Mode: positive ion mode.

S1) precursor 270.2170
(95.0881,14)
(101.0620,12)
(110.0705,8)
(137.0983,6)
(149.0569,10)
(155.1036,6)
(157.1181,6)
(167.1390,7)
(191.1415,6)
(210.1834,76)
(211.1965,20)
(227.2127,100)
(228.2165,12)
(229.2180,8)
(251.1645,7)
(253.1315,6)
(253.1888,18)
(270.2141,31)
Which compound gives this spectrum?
Losses from the precursor: HNCO to 227.2127. Best ion formula, uncertain: C14H28N3O2+. Retention 3.5 min.

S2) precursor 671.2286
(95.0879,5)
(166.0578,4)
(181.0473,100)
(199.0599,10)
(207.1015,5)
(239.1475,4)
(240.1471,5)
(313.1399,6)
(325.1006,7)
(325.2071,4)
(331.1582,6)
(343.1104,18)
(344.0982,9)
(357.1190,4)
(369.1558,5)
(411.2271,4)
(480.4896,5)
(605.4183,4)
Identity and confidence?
Best ion formula, uncertain: C34H39O14+. A better scan would help confirm this. Much of the strong signal is not assigned to this ion. Retention 3.5 min.

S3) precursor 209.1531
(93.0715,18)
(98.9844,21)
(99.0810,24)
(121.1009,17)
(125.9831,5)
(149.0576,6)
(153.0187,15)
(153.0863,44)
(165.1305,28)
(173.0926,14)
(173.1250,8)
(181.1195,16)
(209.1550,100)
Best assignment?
Composition C13H21O2+; not identified further. A better scan would help confirm this. Retention 3.5 min.

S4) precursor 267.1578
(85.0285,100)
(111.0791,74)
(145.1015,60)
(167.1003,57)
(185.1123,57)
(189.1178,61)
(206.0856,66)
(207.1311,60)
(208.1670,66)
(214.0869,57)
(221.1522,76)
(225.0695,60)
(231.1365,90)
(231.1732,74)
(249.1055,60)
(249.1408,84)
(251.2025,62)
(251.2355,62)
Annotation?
Losses from the precursor: 2 H2O to 231.1365, CH2O2 to 221.1522. Fragments with one fitting formula: 145.1015 C11H13+, 85.0285 C4H5O2+. No confident formula. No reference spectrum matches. Retention 3.7 min.

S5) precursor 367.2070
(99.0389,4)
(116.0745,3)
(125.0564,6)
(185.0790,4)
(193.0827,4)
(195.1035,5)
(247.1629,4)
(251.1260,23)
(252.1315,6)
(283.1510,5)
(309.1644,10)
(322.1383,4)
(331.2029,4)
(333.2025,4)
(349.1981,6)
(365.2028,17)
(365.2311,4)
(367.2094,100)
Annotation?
Losses from the precursor: H2O to 349.1981. Best ion formula, uncertain: C18H32NaO6+. A better scan would help confirm this. Retention 3.3 min.

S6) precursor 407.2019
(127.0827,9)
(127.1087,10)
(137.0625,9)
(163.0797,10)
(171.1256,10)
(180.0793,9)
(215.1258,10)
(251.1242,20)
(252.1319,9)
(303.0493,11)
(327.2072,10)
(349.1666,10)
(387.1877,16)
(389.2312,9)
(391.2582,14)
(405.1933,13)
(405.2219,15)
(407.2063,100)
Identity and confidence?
Best ion formula, uncertain: C22H31O7+. A better scan would help confirm this. Retention 3.6 min.

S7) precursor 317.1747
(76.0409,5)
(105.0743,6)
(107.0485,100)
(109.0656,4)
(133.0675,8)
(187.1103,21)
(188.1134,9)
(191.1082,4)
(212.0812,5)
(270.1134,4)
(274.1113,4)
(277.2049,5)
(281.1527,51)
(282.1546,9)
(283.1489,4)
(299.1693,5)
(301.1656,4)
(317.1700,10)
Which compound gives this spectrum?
Losses from the precursor: 2 H2O to 281.1527. C19H25O4+; most likely C19H24O4 as [M+H]+. No structure assigned. Estimated probability 0.80. Retention 3.5 min.

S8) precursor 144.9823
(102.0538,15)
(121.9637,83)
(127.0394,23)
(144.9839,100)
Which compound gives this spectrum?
Best ion formula, uncertain: C5H2N2NaS+. A better scan would help confirm this. Much of the strong signal is not assigned to this ion. Retention 3.7 min.

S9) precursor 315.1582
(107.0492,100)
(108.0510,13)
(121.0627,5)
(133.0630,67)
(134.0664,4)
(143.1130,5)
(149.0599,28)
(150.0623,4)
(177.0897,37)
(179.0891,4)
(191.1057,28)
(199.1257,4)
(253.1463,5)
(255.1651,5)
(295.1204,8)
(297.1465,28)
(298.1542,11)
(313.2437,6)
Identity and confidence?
Losses from the precursor: H2O to 297.1465. C19H23O4+; most likely C19H22O4 as [M+H]+. No structure assigned. A better scan would help confirm this. Estimated probability 0.76. Retention 3.7 min.

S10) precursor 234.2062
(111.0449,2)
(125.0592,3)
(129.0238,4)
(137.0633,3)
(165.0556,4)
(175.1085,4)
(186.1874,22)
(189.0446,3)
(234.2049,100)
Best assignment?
Composition C12H28NO3+; not identified further. A better scan would help confirm this. Retention 3.4 min.

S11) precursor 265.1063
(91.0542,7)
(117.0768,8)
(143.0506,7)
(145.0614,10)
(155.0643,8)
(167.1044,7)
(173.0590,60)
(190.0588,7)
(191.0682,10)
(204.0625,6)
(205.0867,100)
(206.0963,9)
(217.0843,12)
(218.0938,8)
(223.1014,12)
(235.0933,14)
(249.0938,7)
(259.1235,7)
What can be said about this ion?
Losses from the precursor: C2H4O2 to 205.0867. Composition C14H17O5+; not identified further. A better scan would help confirm this. Estimated probability 0.98. Retention 3.6 min.

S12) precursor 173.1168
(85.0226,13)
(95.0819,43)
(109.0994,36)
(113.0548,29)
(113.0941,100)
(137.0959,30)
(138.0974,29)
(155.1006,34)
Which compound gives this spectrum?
Losses from the precursor: 2 H2O to 137.0959. Composition C9H17O3+; not identified further. A better scan would help confirm this. Retention 3.6 min.

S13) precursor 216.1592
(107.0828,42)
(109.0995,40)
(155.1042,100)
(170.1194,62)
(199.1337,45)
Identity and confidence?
Losses from the precursor: NH3 to 199.1337. Composition C11H22NO3+; not identified further. A better scan would help confirm this. Much of the strong signal is not assigned to this ion. Retention 3.7 min.

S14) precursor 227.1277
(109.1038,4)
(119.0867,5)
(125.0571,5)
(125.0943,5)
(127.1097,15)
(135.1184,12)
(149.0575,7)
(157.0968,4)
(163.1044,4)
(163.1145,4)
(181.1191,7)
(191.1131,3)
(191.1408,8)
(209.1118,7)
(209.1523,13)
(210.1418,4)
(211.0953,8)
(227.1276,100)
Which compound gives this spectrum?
Composition C12H19O4+; not identified further. A better scan would help confirm this. Retention 3.7 min.

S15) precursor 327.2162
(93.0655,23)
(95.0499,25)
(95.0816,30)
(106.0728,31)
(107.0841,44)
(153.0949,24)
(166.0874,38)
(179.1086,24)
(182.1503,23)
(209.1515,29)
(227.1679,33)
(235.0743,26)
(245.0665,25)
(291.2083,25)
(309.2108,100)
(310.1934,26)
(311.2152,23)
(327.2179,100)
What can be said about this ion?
Best ion formula, uncertain: C18H31O5+. Much of the strong signal is not assigned to this ion. Retention 3.4 min.

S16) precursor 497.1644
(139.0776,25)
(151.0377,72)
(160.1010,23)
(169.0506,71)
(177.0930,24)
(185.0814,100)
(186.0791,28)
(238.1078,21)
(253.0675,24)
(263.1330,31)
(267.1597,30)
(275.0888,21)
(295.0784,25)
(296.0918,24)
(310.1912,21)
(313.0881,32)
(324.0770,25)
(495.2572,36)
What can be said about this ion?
Composition C23H29O12+; not identified further. A better scan would help confirm this. Retention 3.3 min.

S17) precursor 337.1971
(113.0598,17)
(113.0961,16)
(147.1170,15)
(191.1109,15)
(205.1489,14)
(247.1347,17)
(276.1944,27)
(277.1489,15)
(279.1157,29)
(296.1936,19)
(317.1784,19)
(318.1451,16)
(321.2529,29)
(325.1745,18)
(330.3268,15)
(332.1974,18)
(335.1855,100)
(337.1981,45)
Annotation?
Fragments with one fitting formula: 147.1170 C11H15+. Tentative formulas, best first: C17H30NaO5+ (score 0.12, explains 44%). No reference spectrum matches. Retention 3.3 min.

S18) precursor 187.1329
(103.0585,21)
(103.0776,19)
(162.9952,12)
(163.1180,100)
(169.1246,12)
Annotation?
Best ion formula, uncertain: C10H19O3+. Much of the strong signal is not assigned to this ion. Retention 3.6 min.

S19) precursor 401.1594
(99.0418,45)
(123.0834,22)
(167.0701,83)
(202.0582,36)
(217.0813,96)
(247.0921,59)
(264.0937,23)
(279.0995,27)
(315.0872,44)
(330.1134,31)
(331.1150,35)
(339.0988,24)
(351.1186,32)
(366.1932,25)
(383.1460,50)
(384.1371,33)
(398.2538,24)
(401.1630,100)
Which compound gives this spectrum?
Composition C22H25O7+; not identified further. A better scan would help confirm this. Much of the strong signal is not assigned to this ion. Retention 3.6 min.

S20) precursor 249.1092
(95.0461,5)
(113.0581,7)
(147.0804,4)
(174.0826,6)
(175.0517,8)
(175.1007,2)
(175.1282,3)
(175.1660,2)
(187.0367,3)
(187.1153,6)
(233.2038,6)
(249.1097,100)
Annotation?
Best ion formula, uncertain: C12H18NaO4+. Retention 3.7 min.

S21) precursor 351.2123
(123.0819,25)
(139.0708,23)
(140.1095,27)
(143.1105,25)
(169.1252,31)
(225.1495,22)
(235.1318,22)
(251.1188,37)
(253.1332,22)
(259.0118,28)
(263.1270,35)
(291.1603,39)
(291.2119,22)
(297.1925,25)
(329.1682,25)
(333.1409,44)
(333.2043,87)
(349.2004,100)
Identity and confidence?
Losses from the precursor: H2O to 333.2043. No confident formula. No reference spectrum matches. Retention 3.5 min.

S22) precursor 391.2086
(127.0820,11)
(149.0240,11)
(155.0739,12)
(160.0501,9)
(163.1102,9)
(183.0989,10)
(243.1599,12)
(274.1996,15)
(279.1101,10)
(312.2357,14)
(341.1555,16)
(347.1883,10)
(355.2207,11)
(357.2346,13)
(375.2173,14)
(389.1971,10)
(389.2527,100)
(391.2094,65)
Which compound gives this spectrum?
Best ion formula, uncertain: C20H32NaO6+. A better scan would help confirm this. Retention 3.7 min.

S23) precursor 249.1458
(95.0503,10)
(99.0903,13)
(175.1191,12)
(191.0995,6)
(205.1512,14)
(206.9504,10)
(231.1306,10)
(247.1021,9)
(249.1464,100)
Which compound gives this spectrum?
Best ion formula, uncertain: C13H22NaO3+. A better scan would help confirm this. Retention 3.5 min.

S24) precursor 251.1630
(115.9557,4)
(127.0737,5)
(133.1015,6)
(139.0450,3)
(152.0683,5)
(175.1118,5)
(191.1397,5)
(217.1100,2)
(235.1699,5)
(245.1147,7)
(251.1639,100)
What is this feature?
Best ion formula, uncertain: C15H23O3+. Retention 3.4 min.

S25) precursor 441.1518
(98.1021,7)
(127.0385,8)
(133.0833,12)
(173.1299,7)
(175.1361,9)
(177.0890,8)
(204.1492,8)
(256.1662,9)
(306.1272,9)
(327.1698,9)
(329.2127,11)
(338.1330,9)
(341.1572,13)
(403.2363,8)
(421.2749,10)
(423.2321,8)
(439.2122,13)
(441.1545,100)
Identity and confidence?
Best ion formula, uncertain: C22H26NaO8+. A better scan would help confirm this. Retention 3.6 min.

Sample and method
Sample origin: Homo sapiens
MS platform: maXis
Study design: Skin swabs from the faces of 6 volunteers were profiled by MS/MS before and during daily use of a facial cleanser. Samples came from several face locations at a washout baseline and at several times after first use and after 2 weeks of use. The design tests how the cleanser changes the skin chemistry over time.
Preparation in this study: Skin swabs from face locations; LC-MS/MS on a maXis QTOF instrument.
Material: facial skin swab
Time: day 1, 24 hours after first use
Treatment: Colgate facial cleanser
Dataset: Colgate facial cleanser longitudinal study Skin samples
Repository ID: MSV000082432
